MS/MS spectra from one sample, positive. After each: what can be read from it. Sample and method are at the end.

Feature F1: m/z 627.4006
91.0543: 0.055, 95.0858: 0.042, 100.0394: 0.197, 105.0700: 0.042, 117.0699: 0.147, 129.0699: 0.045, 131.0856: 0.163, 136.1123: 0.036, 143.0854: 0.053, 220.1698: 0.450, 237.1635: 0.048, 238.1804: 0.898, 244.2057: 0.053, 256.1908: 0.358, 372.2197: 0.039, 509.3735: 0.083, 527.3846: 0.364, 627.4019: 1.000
Low-mass fragments fit 143.0854 C11H11+, 131.0856 C10H11+, 117.0699 C9H9+, 100.0394 C4H6NO2+, 91.0543 C7H7+. Elutes at 539 s.

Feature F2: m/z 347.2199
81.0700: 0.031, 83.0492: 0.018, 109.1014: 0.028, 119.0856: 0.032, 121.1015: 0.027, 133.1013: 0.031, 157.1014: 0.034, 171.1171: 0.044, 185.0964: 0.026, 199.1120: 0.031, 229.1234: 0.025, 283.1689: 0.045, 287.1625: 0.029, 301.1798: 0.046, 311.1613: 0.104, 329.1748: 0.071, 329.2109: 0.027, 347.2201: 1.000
Low-mass fragments fit 121.1015 C9H13+, 119.0856 C9H11+, 109.1014 C8H13+, 83.0492 C5H7O+, 81.0700 C6H9+. Elutes at 541 s.

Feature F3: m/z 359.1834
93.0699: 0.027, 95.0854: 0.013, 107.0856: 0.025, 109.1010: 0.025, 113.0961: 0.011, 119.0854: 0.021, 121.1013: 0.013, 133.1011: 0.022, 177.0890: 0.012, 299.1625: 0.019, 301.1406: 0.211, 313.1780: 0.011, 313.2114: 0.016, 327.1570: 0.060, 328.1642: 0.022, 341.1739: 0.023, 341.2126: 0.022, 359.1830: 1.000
Low-mass fragments fit 121.1013 C9H13+, 119.0854 C9H11+, 113.0961 C7H13O+, 109.1010 C8H13+, 107.0856 C8H11+, 95.0854 C7H11+, 93.0699 C7H9+. Elutes at 545 s.

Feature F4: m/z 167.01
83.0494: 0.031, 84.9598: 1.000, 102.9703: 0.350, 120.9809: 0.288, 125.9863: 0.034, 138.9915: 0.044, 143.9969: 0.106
Reads as calcium adduct ion (CaC3H8N2O2Na+). (p = 0.86). Elutes at 546 s.

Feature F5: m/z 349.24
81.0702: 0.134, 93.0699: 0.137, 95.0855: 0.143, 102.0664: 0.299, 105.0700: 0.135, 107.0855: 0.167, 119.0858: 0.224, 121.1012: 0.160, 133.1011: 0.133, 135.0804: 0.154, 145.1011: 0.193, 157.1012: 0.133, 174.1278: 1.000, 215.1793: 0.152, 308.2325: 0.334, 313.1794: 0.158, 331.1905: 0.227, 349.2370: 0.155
Low-mass fragments fit 174.1278 C12H16N+, 135.0804 C9H11O+, 121.1012 C9H13+, 119.0858 C9H11+, 107.0855 C8H11+, 105.0700 C8H9+, 102.0664 C3H8N3O+, 95.0855 C7H11+, 93.0699 C7H9+, 81.0702 C6H9+. Elutes at 547 s.

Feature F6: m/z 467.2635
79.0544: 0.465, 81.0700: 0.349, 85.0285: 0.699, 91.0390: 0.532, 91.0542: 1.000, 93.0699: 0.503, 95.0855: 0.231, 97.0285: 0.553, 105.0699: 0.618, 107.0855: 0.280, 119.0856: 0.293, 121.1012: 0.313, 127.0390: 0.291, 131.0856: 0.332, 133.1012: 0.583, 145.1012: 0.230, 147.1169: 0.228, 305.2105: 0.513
Low-mass fragments fit 147.1169 C11H15+, 131.0856 C10H11+, 127.0390 C6H7O3+, 121.1012 C9H13+, 119.0856 C9H11+, 107.0855 C8H11+, 105.0699 C8H9+, 97.0285 C5H5O2+, 95.0855 C7H11+, 93.0699 C7H9+, 91.0542 C7H7+, 91.0390 C3H7O3+, 85.0285 C4H5O2+, 81.0700 C6H9+, 79.0544 C6H7+. Often a marker: 91.0542 (benzyl or tropylium); isomers are possible. Elutes at 548 s.

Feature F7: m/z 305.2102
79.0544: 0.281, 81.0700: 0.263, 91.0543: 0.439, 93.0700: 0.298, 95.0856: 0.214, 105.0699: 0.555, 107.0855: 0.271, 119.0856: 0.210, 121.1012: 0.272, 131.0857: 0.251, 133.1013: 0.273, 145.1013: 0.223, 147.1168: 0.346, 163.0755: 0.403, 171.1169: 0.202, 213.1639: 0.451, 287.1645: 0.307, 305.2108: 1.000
Low-mass fragments fit 171.1169 C13H15+, 147.1168 C11H15+, 131.0857 C10H11+, 121.1012 C9H13+, 119.0856 C9H11+, 107.0855 C8H11+, 105.0699 C8H9+, 95.0856 C7H11+, 93.0700 C7H9+, 91.0543 C7H7+, 81.0700 C6H9+, 79.0544 C6H7+. Often a marker: 91.0543 (benzyl or tropylium); isomers are possible. Elutes at 549 s.

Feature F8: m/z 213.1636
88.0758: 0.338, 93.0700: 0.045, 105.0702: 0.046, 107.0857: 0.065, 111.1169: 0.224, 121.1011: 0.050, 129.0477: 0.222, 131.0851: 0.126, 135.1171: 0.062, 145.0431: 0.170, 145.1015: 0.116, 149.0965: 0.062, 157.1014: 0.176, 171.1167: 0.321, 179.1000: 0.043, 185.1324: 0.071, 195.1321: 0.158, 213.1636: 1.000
Low-mass fragments fit 171.1167 C13H15+, 135.1171 C10H15+, 131.0851 C10H11+, 121.1011 C9H13+, 107.0857 C8H11+, 105.0702 C8H9+, 93.0700 C7H9+. Elutes at 550 s.

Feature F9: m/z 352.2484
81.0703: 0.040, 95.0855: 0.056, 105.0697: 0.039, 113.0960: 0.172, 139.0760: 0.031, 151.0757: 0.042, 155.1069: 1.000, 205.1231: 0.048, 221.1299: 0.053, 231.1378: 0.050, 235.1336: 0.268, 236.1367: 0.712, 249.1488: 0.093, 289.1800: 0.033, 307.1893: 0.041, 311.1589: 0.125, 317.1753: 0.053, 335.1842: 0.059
Low-mass fragments fit 155.1069 C9H15O2+, 113.0960 C7H13O+, 95.0855 C7H11+. Elutes at 552 s.

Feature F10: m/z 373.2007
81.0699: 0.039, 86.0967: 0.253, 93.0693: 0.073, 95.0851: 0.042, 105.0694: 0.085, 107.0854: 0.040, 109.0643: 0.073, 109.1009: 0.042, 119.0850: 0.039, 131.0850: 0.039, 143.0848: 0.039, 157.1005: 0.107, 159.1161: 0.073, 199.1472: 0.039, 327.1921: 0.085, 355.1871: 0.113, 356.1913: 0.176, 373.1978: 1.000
Low-mass fragments fit 131.0850 C10H11+, 119.0850 C9H11+, 109.1009 C8H13+, 107.0854 C8H11+, 105.0694 C8H9+, 95.0851 C7H11+, 93.0693 C7H9+, 86.0967 C5H12N+, 81.0699 C6H9+. Often a marker: 86.0967 (leucine or isoleucine immonium); isomers are possible. Elutes at 553 s.

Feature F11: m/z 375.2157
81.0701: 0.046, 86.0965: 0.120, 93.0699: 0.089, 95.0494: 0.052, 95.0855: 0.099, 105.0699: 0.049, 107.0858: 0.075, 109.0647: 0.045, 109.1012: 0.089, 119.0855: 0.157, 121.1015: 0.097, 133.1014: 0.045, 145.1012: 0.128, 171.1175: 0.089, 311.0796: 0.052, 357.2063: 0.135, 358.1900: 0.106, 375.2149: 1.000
Low-mass fragments fit 171.1175 C13H15+, 121.1015 C9H13+, 119.0855 C9H11+, 109.1012 C8H13+, 109.0647 C7H9O+, 107.0858 C8H11+, 105.0699 C8H9+, 95.0855 C7H11+, 95.0494 C6H7O+, 93.0699 C7H9+, 86.0965 C5H12N+, 81.0701 C6H9+. Often a marker: 86.0965 (leucine or isoleucine immonium); isomers are possible. Elutes at 554 s.

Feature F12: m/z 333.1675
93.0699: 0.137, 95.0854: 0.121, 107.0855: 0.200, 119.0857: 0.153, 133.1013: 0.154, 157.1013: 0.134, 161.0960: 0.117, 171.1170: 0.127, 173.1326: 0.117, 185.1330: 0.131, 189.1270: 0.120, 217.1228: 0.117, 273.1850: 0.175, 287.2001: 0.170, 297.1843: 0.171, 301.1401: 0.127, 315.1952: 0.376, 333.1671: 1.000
Low-mass fragments fit 173.1326 C13H17+, 171.1170 C13H15+, 119.0857 C9H11+, 107.0855 C8H11+, 95.0854 C7H11+, 93.0699 C7H9+. Elutes at 555 s.

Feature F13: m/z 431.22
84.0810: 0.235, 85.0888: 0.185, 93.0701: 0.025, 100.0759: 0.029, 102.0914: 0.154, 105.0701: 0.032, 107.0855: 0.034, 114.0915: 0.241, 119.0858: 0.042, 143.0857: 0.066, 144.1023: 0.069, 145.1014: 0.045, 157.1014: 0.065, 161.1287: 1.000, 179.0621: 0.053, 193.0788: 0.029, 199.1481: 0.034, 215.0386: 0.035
Low-mass fragments fit 161.1287 C7H17N2O2+, 144.1023 C7H14NO2+, 143.0857 C11H11+, 114.0915 C6H12NO+, 102.0914 C5H12NO+, 84.0810 C5H10N+. Often a marker: 84.0810 (lysine or pipecolate immonium); isomers are possible. Elutes at 558 s.

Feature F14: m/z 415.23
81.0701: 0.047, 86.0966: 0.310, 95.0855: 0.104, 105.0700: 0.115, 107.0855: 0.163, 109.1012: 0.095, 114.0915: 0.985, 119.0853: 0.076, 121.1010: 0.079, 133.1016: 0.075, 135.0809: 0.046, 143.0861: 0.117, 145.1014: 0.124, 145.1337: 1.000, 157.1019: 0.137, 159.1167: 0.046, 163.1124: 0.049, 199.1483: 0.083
Low-mass fragments fit 145.1337 C7H17N2O+, 143.0861 C11H11+, 121.1010 C9H13+, 119.0853 C9H11+, 114.0915 C6H12NO+, 109.1012 C8H13+, 107.0855 C8H11+, 105.0700 C8H9+, 95.0855 C7H11+, 86.0966 C5H12N+. Often a marker: 86.0966 (leucine or isoleucine immonium); isomers are possible. Elutes at 558 s.

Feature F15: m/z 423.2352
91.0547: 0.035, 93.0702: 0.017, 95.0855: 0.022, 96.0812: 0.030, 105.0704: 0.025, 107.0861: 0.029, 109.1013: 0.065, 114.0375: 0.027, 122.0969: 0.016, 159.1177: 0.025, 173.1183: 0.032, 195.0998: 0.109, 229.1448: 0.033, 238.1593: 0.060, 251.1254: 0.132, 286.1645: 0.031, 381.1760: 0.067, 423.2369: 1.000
Low-mass fragments fit 122.0969 C8H12N+, 109.1013 C8H13+, 107.0861 C8H11+, 105.0704 C8H9+, 96.0812 C6H10N+, 95.0855 C7H11+, 93.0702 C7H9+, 91.0547 C7H7+. Often a marker: 91.0547 (benzyl or tropylium); isomers are possible. Elutes at 559 s.

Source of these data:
Source given for the study: environmental samples
Instrument: Q Exactive
Preparation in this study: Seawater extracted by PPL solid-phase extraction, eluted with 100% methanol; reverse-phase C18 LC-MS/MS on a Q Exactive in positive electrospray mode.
Material: seawater dissolved organic matter
Extract: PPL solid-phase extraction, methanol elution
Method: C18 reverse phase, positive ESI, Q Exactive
Latitude and longitude as deposited: 34.85 N, 121.52 W
Data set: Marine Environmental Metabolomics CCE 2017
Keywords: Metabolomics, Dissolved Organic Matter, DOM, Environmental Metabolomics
